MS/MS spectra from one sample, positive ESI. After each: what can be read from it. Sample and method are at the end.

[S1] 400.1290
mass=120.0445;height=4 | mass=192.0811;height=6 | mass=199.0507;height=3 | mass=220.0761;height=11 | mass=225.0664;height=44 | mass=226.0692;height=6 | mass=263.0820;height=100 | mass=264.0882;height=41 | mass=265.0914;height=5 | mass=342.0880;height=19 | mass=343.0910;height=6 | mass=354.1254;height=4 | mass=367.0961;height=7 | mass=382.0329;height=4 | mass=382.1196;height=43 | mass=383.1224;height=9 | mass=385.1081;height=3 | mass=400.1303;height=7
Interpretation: C23H18N3O4+; most likely C23H17N3O4 as [M+H]+. No structure assigned. (p = 0.81). It comes off at 10.6 min.
Fragment ions: m/z 120.0445 C7H6NO+; m/z 192.0811 C14H10N+; m/z 220.0761 C15H10NO+ loss of C8H8N2O3; m/z 225.0664 C13H9N2O2+ loss of C10H9NO2; m/z 263.0820 C16H11N2O2+ loss of C7H7NO2; m/z 342.0880 C20H12N3O3+ loss of C3H6O; m/z 382.1196 C23H16N3O3+ loss of H2O; m/z 400.1303 C23H18N3O4+ (precursor)

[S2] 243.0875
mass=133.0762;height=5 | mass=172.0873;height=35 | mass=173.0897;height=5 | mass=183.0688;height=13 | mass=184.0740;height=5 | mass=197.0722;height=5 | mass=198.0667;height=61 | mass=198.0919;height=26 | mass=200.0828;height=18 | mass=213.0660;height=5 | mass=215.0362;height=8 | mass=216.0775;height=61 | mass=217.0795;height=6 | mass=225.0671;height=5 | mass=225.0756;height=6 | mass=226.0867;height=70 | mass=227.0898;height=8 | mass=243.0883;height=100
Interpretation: [M+H]+ of C12H10N4O2, probably lumichrome, Cc1cc2nc3[nH]c(=O)[nH]c(=O)c3nc2cc1C. (p = 0.77). It comes off at 10.6 min.
Fragment ions: m/z 133.0762 C8H9N2+ loss of C4H2N2O2; m/z 172.0873 C10H10N3+ loss of C2HNO2; m/z 198.0667 C11H8N3O+ loss of CH3NO; m/z 200.0828 C11H10N3O+ loss of HNCO; m/z 216.0775 C11H10N3O2+ loss of HCN; m/z 226.0867 C12H10N4O+•; m/z 243.0883 C12H11N4O2+ (precursor)
Possible structures for C12H10N4O2 [M+H]+ (probability): 77% lumichrome, Cc1cc2nc3[nH]c(=O)[nH]c(=O)c3nc2cc1C; 4% 8,9-dimethyl-1H-benzo[g]pteridine-2,4-dione, Cc1ccc2nc3c(=O)[nH]c(=O)[nH]c3nc2c1C; 3% Cc1cc2nc3[nH]c(=O)c(=O)[nH]c3nc2cc1C; 3% 6,9-dimethyl-1H-benzo[g]pteridine-2,4-dione, Cc1ccc(C)c2nc3c(=O)[nH]c(=O)[nH]c3nc12; 13% not listed

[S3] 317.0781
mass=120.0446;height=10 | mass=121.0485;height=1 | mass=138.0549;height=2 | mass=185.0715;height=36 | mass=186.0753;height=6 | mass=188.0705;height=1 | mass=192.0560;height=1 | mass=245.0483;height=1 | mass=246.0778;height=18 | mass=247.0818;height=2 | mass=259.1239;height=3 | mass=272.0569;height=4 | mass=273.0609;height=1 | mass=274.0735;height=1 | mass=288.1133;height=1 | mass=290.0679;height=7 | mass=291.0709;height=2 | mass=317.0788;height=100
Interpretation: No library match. Formula: undetermined. Neutral losses: HCN to 290.0679, CH3NO to 272.0569. It comes off at 10.7 min.

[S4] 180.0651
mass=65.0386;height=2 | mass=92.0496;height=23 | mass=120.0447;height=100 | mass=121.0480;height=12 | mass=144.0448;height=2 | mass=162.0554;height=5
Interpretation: [M+H]+ of C9H9NO3, probably N-Acetylanthranilic acid, CC(=O)Nc1ccccc1C(=O)O. Class: Benzene and substituted derivatives. (p = 0.80). It comes off at 10.8 min.
Fragment ions: m/z 92.0496 C6H6N+ loss of C3H4O3; m/z 120.0447 C7H6NO+ loss of C2H4O2; m/z 162.0554 C9H8NO2+ loss of H2O
Possible structures for C9H9NO3 [M+H]+ (probability): 80% N-Acetylanthranilic acid, CC(=O)Nc1ccccc1C(=O)O; 20% not listed

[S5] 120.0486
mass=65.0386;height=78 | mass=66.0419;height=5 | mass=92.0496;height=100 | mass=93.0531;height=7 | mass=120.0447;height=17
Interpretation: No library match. Formula: undetermined. It comes off at 10.8 min.

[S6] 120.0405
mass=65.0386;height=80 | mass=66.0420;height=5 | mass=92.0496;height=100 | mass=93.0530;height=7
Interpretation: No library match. Formula: undetermined. Low-mass fragments fit 65.0386 C5H5+. It comes off at 10.9 min.

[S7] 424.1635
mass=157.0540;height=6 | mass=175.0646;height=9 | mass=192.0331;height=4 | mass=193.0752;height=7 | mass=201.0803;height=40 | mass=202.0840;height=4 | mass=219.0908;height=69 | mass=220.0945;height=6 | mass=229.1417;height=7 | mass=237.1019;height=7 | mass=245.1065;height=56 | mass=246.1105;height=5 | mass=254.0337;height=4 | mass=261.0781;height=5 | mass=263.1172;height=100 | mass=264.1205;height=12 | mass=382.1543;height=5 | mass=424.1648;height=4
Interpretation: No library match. Formula: undetermined. It comes off at 10.9 min.

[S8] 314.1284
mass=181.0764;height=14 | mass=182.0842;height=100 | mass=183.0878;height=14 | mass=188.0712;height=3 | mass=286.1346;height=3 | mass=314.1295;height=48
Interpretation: Tentatively 3-(9H-pyrido[3,4-b]indol-1-ylmethyl)-1,3-dihydroindol-2-one, O=C1Nc2ccccc2C1Cc1nccc2c1[nH]c1ccccc12 (C20H15N3O, [M+H]+). (p = 0.66). It comes off at 11.0 min.
Fragment ions: m/z 181.0764 C12H9N2+ loss of C8H7NO; m/z 182.0842 C12H10N2+•; m/z 314.1295 C20H16N3O+ (precursor)
Possible structures for C20H15N3O [M+H]+ (probability): 66% 3-(9H-pyrido[3,4-b]indol-1-ylmethyl)-1,3-dihydroindol-2-one, O=C1Nc2ccccc2C1Cc1nccc2c1[nH]c1ccccc12; 34% not listed

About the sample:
Source: Pseudomonas aurantiaca
Acquired on: maXis
Preparation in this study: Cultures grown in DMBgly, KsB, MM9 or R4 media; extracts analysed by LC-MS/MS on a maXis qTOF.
Run details: strain: PB-St2
Data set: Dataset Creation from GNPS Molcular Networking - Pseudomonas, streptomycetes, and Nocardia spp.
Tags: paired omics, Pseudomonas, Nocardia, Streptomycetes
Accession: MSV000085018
